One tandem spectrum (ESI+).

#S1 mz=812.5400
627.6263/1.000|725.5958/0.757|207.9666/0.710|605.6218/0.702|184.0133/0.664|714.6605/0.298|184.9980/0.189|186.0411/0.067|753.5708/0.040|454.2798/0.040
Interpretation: Best ion formula, uncertain: C44H79NO10P+. Some main peaks are unassigned, so the spectrum may be mixed. tR 3324 s.

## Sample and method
Species: Homo sapiens
MS platform: LTQ Orbitrap Velos
Treatment: mock infection
Method: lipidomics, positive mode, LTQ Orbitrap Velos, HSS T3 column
Time: 12 h
Material: primary human airway epithelial cells
Extract: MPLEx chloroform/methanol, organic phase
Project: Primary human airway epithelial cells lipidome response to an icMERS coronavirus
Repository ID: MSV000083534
